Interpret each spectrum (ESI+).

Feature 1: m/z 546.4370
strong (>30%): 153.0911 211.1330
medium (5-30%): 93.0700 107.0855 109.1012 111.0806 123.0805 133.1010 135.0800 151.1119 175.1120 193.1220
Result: Tentative formulas, best first: C30H60NO7+ (score 0.88, explains 95%). If C30H60NO7+: assigned ions: 211.1330 C12H19O3+, 193.1220 C12H17O2+, 175.1120 C12H15O+, 153.0911 C9H13O2+, 151.1119 C10H15O+, 135.0800 C9H11O+, 133.1010 C10H13+, 123.0805 C8H11O+, 111.0806 C7H11O+, 109.1012 C8H13+, 107.0855 C8H11+, 93.0700 C7H9+. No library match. Retention 728 s.

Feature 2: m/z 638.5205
strong (>30%): 117.0910 [C6H13O2+]
medium (5-30%): 85.1013 [C6H13+] 87.0441 [C4H7O2+] 89.0598 93.0700 [C7H9+] 97.1013 [C7H13+] 99.1170 [C7H15+] 111.1171 [C8H15+] 139.1118 [C9H15O+] 157.0842 171.1384 [C10H19O2+] 213.2218 [C14H29O+] 301.2747 [C18H37O3+] 504.3764
Result: Ion formula probably C34H72NO9+. Retention 729 s.

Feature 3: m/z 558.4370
strong (>30%): 127.1117 [C8H15O+] 313.2740 [C19H37O3+] 341.2689 [C20H37O4+]
medium (5-30%): 93.0699 [C7H9+] 95.0857 [C7H11+] 109.1012 [C8H13+] 123.0805 [C8H11O+] 123.1167 [C9H15+] 125.0598 [C7H9O2+] 133.1013 [C10H13+] 151.1120 [C10H15O+] 165.0911 [C10H13O2+] 183.1016 [C10H15O3+] 520.3698
Result: Ion formula probably C31H60NO7+. Retention 730 s.

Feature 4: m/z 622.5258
strong (>30%): 85.1014 [C6H13+] 89.0598 228.1954 [C13H26NO2+] 255.1953 [C15H27O3+] 257.2470 [C16H33O2+]
medium (5-30%): 83.0858 [C6H11+] 95.0856 [C7H11+] 97.1012 [C7H13+] 109.1012 [C8H13+] 133.1015 [C10H13+] 175.1482 [C13H19+] 177.1118 193.1591 [C13H21O+] 210.1856 [C13H24NO+]
Result: Ion formula probably C34H72NO8+. Retention 733 s.

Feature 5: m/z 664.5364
strong (>30%): 89.0598 145.1224 [C8H17O2+] 313.2739 [C19H37O3+]
medium (5-30%): 95.0855 [C7H11+] 101.0962 [C6H13O+] 107.0704 [C4H11O3+] 109.1013 [C8H13+] 117.0910 [C6H13O2+] 139.1116 [C9H15O+] 163.1330 [C8H19O3+] 172.1334 [C9H18NO2+] 199.1332 [C11H19O3+] 245.1750 [C13H25O4+] 467.3731
Result: Ion formula probably C36H74NO9+. Retention 734 s.

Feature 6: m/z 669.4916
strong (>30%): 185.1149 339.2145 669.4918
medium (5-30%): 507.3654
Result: Tentative formulas, best first: C36H70NaO9+ (score 0.57, explains 81%). If right, neutral C36H70O9, [M+Na]+. If C36H70NaO9+: assigned ions: 507.3654 C28H52NaO6+, 339.2145 C17H32NaO5+, 185.1149 C8H18NaO3+. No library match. Retention 734 s.

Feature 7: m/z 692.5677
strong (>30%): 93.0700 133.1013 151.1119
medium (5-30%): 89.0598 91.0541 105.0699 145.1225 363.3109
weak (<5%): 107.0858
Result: Tentative formulas, best first: C38H78NO9+ (score 0.84, explains 100%). If C38H78NO9+: main product ions: 363.3109 C20H43O5+, 151.1119 C10H15O+, 145.1225 C8H17O2+, 133.1013 C10H13+, 107.0858 C8H11+, 105.0699 C8H9+, 93.0700 C7H9+, 91.0541 C7H7+. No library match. Retention 735 s.

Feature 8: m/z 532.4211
strong (>30%): 139.0754 [C8H11O2+] 197.1173 [C11H17O3+]
medium (5-30%): 95.0857 [C7H11+] 97.0649 [C6H9O+] 109.1013 [C8H13+] 111.0804 [C7H11O+] 123.0804 [C8H11O+] 137.0962 [C9H13O+] 169.1223 [C10H17O2+] 319.2831 [C18H39O4+]
weak (<5%): 121.1012 [C9H13+] 179.1070 [C11H15O2+]
Result: Ion formula probably C29H58NO7+. Retention 737 s.

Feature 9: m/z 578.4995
strong (>30%): 85.1013 [C6H13+] 89.0598 97.1013 [C7H13+] 175.1484 [C13H19+] 228.1961 [C13H26NO2+] 255.1956 [C15H27O3+] 301.2732 [C18H37O3+]
medium (5-30%): 81.0701 [C6H9+] 83.0857 [C6H11+] 95.0854 [C7H11+] 109.1012 [C8H13+] 111.1167 [C8H15+] 193.1589 [C13H21O+] 213.2210 [C14H29O+]
Result: Ion formula probably C32H68NO7+. Retention 738 s.

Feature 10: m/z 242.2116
strong (>30%): 242.2117 [precursor]
medium (5-30%): 81.0701 [C6H9+ (loss of C8H19NO2)] 83.0859 [C6H11+ (loss of C8H17NO2)] 93.0702 [C7H9+ (loss of C7H19NO2)] 95.0856 [C7H11+ (loss of C7H17NO2)] 107.0858 [C8H11+ (loss of C6H17NO2)] 109.1011 [C8H13+ (loss of C6H15NO2)] 111.0803 [C7H11O+ (loss of C7H17NO)] 119.0856 [C9H11+ (loss of C5H17NO2)] 133.1013 [C10H13+ (loss of C4H15NO2)] 175.1489 [C13H19+ (loss of CH9NO2)] 210.1853 [C13H24NO+ (loss of CH4O)] 225.1856 [C14H25O2+ (loss of NH3)]
weak (<5%): 79.0547 [C6H7+ (loss of C8H21NO2)]
Result: Tentatively methyl (Z)-13-aminotridec-8-enoate, COC(=O)CCCCCCC=CCCCCN or a related isomer (C14H27NO2, [M+H]+). Retention 745 s.
Candidates for C14H27NO2 [M+H]+, with the chance of each: methyl (Z)-13-aminotridec-8-enoate, COC(=O)CCCCCCC=CCCCCN (54%); something else (46%)

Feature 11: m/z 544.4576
strong (>30%): 107.0856 [C8H11+] 123.1169 [C9H15+] 169.1224 [C10H17O2+]
medium (5-30%): 93.0700 [C7H9+] 151.1120 [C10H15O+] 255.2316 [C16H31O2+] 283.2645
weak (<5%): 81.0701 [C6H9+] 109.1012 [C8H13+] 133.1009 [C10H13+] 209.1540 [C13H21O2+] 269.2481 [C17H33O2+]
Result: Ion formula probably C31H62NO6+. Retention 745 s.

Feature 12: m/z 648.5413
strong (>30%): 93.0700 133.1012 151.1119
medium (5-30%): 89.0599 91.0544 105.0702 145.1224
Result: Tentative formulas, best first: C36H74NO8+ (score 0.85, explains 98%). If C36H74NO8+: main product ions: 151.1119 C10H15O+, 145.1224 C8H17O2+, 133.1012 C10H13+, 105.0702 C8H9+, 93.0700 C7H9+, 91.0544 C7H7+. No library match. Retention 746 s.

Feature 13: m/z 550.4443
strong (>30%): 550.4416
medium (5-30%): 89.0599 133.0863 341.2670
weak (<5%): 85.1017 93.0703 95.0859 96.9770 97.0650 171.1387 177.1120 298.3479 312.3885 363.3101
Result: Small ions: 171.1387 C10H19O2+, 133.0863 C6H13O3+, 97.0650 C6H9O+, 95.0859 C7H11+, 93.0703 C7H9+, 89.0599 C4H9O2+, 85.1017 C6H13+. Often a marker: 133.0863 (polyethylene glycol unit), 89.0599 (polyethylene glycol unit); isomers are possible. No formula scored well. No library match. Retention 747 s.

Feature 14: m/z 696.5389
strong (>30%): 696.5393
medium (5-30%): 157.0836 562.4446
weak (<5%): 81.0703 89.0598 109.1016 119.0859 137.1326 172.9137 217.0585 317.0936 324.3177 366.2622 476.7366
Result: Small ions: 137.1326 C10H17+, 119.0859 C9H11+, 109.1016 C8H13+, 89.0598 C4H9O2+, 81.0703 C6H9+. Often a marker: 89.0598 (polyethylene glycol unit); isomers are possible. Tentative formulas, best first: C38H75NNaO8+ (score 0.41, explains 80%). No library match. Retention 752 s.

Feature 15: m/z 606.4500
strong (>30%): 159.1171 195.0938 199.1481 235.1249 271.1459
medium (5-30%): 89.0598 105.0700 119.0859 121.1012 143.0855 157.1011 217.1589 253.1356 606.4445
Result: Tentative formulas, best first: C32H65NO7P+ (score 0.85, explains 100%). If right, neutral C32H64NO7P, [M+H]+. If C32H65NO7P+: fragment formulas: 271.1459 C14H24O3P+, 217.1589 C15H21O+, 199.1481 C15H19+, 159.1171 C12H15+, 157.1011 C12H13+, 143.0855 C11H11+, 121.1012 C9H13+, 119.0859 C9H11+, 105.0700 C8H9+. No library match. Retention 753 s.

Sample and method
MS platform: Q Exactive
Run type: blank
Study: DOM - Patagonia Fjord
